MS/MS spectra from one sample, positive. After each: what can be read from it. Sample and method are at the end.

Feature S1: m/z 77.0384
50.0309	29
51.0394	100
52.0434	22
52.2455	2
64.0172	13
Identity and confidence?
Composition C6H5+; not identified further. Another ion of the same compound would help confirm this. Much of the strong signal is not assigned to this ion. Observed at 0.9 min.

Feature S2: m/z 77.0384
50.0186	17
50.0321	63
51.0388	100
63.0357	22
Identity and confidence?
Composition C6H5+; not identified further. Another ion of the same compound would help confirm this. Much of the strong signal is not assigned to this ion. Observed at 0.9 min.

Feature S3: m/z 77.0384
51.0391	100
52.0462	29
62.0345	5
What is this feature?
Ion formula probably C6H5+. Much of the strong signal is not assigned to this ion. Observed at 0.9 min.

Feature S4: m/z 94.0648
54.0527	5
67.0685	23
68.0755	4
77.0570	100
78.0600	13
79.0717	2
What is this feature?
Composition C6H8N+; not identified further. Observed at 0.9 min.

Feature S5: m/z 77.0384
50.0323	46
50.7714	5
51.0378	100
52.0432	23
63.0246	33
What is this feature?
Composition C6H5+; not identified further. Another ion of the same compound would help confirm this. Much of the strong signal is not assigned to this ion. Observed at 0.9 min.

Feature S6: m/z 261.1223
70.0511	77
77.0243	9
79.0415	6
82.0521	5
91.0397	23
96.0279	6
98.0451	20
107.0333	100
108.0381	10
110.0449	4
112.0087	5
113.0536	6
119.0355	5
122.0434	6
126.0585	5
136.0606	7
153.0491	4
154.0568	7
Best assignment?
Ion formula probably C14H17N2O3+. A better scan would help confirm this. Much of the strong signal is not assigned to this ion. Observed at 0.9 min.

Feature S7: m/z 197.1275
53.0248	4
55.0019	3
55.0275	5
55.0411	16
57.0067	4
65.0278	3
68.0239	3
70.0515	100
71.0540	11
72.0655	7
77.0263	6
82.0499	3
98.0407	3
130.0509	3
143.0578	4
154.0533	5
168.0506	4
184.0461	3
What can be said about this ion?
Composition C10H17N2O2+; not identified further. A better scan would help confirm this. Observed at 1.0 min.
Assigned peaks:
  55.0275: C2H3N2+

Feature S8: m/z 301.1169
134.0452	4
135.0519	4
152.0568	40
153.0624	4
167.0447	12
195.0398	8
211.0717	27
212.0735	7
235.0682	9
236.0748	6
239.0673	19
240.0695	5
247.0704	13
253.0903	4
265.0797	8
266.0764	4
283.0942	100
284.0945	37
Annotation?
Composition C16H17N2O4+; not identified further. A better scan would help confirm this. Observed at 1.1 min.

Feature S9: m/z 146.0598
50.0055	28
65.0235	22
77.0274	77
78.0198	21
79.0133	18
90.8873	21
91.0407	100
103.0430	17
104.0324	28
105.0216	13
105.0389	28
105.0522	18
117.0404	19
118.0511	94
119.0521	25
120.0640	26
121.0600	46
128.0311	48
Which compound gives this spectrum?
Ion formula probably C9H8NO+. A better scan would help confirm this. Observed at 1.1 min.

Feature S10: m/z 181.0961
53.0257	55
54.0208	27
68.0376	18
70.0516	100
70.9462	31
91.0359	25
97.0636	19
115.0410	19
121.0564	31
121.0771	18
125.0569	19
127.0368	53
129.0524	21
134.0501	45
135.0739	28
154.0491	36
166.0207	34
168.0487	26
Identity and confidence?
Ion formula probably C9H13N2O2+. Much of the strong signal is not assigned to this ion. Observed at 1.1 min.

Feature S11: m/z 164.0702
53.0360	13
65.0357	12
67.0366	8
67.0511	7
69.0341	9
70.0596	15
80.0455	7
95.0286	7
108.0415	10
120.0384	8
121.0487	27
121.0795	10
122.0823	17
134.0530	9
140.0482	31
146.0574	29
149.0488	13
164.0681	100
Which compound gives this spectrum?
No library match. No formula scored well. Observed at 1.1 min.

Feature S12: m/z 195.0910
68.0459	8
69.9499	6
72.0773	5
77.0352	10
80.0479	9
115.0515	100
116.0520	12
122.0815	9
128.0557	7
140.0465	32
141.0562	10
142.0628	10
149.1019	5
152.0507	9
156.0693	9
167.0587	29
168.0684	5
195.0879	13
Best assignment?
Ion formula probably C13H11N2+. Much of the strong signal is not assigned to this ion. Observed at 1.1 min.

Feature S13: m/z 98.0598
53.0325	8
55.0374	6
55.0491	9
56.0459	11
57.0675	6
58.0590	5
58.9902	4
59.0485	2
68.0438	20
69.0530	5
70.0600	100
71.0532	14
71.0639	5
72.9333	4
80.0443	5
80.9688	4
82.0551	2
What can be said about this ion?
Composition C5H8NO+; not identified further. A better scan would help confirm this. Much of the strong signal is not assigned to this ion. Observed at 1.2 min.

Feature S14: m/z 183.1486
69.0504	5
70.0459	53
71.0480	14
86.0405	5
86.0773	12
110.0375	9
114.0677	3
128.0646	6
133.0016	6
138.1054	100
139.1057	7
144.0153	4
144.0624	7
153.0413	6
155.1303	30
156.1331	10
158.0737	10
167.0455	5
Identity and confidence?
Ion formula probably C10H19N2O+. A better scan would help confirm this. Observed at 1.2 min.

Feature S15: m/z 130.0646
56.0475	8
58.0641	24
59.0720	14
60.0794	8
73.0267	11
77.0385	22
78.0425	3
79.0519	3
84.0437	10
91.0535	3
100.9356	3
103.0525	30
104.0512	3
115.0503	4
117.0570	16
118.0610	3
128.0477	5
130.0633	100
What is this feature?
Ion C9H8N+, likely [M+H]+ of C9H7N; structure open. Observed at 1.2 min.

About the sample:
Species: Antarctic bacteria
Instrument: Agilent QTOF
Preparation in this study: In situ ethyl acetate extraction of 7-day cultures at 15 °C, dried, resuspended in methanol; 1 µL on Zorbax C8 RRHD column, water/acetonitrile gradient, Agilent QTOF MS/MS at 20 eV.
Treatment: untreated control
Medium: YES
Study: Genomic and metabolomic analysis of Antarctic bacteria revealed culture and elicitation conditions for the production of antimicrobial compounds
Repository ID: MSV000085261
